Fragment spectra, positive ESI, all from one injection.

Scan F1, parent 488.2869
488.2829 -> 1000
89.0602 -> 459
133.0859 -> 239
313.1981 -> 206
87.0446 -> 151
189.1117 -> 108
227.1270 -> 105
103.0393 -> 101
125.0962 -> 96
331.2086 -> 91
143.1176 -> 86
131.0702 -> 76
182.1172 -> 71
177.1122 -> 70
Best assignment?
By mass alone: 103.0393 C4H7O3+, 89.0602 C4H9O2+, 87.0446 C4H7O2+. No formula scored well. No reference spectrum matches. Observed at 3.6 min.

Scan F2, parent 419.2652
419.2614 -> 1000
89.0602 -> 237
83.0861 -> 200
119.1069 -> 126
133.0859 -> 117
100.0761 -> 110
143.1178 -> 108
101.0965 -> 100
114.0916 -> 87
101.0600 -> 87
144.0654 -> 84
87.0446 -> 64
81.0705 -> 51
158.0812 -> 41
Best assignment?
By mass alone: 144.0654 C6H10NO3+, 119.1069 C6H15O2+, 114.0916 C6H12NO+, 101.0965 C6H13O+, 101.0600 C5H9O2+, 100.0761 C5H10NO+, 89.0602 C4H9O2+, 87.0446 C4H7O2+, 83.0861 C6H11+, 81.0705 C6H9+. No formula scored well. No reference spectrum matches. Observed at 3.5 min.

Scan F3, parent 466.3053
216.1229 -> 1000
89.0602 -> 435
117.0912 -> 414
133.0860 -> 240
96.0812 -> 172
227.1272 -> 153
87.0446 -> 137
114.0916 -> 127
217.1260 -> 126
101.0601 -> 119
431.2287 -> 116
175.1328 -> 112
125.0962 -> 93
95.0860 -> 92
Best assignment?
By mass alone: 125.0962 C8H13O+, 117.0912 C6H13O2+, 114.0916 C6H12NO+, 101.0601 C5H9O2+, 96.0812 C6H10N+, 95.0860 C7H11+, 89.0602 C4H9O2+, 87.0446 C4H7O2+. No formula scored well. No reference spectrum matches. Observed at 3.6 min.

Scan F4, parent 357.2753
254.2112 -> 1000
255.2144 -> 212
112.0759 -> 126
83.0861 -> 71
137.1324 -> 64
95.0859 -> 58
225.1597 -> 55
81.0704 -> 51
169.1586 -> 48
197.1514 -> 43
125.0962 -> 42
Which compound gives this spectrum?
Tentative composition C19H37N2O4+. Observed at 3.5 min.
Ranked candidates for C19H36N2O4 [M+H]+: CCCCCCCC(=O)CCCC(=O)NCCC[N+](C)(C)CC(=O)[O-] (in silico) (11%); other (89%)
Assigned peaks: 81.0704 = C6H9+; 83.0861 = C6H11+; 95.0859 = C7H11+; 112.0759 = C6H10NO+; 125.0962 = C8H13O+; 137.1324 = C10H17+; 169.1586 = C11H21O+; 225.1597 = C12H21N2O2+; 254.2112 = C15H28NO2+

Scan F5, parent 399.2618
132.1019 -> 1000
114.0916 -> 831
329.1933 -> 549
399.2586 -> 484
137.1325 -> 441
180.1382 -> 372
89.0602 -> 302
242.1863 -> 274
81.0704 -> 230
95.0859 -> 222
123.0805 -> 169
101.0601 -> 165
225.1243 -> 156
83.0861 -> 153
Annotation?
By mass alone: 137.1325 C10H17+, 123.0805 C8H11O+, 114.0916 C6H12NO+, 101.0601 C5H9O2+, 95.0859 C7H11+, 89.0602 C4H9O2+, 83.0861 C6H11+, 81.0704 C6H9+. No formula scored well. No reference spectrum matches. Observed at 3.5 min.

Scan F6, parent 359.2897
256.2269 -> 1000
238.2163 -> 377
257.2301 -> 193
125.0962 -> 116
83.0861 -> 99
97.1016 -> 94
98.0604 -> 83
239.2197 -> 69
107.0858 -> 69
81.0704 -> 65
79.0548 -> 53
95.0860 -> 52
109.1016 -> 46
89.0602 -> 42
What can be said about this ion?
By mass alone: 125.0962 C8H13O+, 107.0858 C8H11+, 98.0604 C5H8NO+, 97.1016 C7H13+, 95.0860 C7H11+, 83.0861 C6H11+, 81.0704 C6H9+, 79.0548 C6H7+. Ranked ion formulas (unconfirmed): C19H39N2O4+ (85% of fragment height). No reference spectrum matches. Observed at 3.6 min.

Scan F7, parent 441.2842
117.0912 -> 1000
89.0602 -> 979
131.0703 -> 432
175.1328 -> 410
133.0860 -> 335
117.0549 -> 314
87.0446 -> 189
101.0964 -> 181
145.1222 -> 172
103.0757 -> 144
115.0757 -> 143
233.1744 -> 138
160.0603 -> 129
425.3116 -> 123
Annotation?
Ranked ion formulas (unconfirmed): C24H41O7+ (92% of fragment height). If C24H41O7+: fragment formulas: 233.1744 C12H25O4+, 175.1328 C9H19O3+, 145.1222 C8H17O2+, 117.0912 C6H13O2+, 117.0549 C5H9O3+, 115.0757 C6H11O2+, 103.0757 C5H11O2+, 101.0964 C6H13O+, 87.0446 C4H7O2+. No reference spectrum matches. Observed at 3.5 min.

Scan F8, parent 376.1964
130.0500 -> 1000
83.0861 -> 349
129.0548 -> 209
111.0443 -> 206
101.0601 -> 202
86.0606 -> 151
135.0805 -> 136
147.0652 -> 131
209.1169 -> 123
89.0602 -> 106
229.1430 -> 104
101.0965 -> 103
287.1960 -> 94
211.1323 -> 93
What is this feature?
Tentative composition C17H30NO8+. Observed at 3.5 min.
Assigned peaks: 83.0861 = C6H11+; 86.0606 = C4H8NO+; 89.0602 = C4H9O2+; 101.0601 = C5H9O2+; 101.0965 = C6H13O+; 111.0443 = C6H7O2+; 129.0548 = C6H9O3+; 130.0500 = C5H8NO3+; 135.0805 = C9H11O+; 147.0652 = C6H11O4+; 209.1169 = C12H17O3+; 229.1430 = C12H21O4+

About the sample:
Listed for the study as a whole: Homo sapiens, environmental samples
Instrument: Orbitrap (Q-Exactive)
Preparation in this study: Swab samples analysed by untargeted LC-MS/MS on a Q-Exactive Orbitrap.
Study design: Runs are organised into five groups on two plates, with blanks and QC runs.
Sample: material: swab
